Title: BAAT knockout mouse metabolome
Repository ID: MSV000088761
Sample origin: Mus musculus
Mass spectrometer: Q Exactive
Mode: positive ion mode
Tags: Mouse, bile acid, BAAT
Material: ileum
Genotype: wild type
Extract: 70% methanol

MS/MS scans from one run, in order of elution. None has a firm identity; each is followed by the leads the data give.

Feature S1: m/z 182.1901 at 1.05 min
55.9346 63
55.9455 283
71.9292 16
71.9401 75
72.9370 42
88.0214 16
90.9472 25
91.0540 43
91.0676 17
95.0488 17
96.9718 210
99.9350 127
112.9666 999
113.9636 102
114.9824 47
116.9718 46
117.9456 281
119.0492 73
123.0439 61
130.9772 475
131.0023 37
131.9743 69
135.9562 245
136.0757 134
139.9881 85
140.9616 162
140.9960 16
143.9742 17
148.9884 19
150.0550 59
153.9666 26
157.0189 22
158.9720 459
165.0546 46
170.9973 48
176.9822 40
Tentative composition C12H24N+. Much of the strong signal is not assigned to this ion.

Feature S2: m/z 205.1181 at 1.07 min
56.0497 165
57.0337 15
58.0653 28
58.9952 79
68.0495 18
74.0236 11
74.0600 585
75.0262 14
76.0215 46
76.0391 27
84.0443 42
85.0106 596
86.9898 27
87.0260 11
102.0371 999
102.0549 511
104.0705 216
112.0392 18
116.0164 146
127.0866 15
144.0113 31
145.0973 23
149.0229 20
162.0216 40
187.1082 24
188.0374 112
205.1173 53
Tentative composition C8H17N2O4+. Much of the strong signal is not assigned to this ion.

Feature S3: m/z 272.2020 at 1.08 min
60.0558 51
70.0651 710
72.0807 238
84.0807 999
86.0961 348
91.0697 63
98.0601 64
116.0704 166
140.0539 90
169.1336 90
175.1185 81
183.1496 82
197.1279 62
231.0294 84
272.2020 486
By mass alone: 98.0601 C5H8NO+, 86.0961 C5H12N+, 84.0807 C5H10N+, 72.0807 C4H10N+, 70.0651 C4H8N+. Possible markers: 86.0961 (leucine or isoleucine immonium), 84.0807 (lysine or pipecolate immonium), 70.0651 (proline immonium).
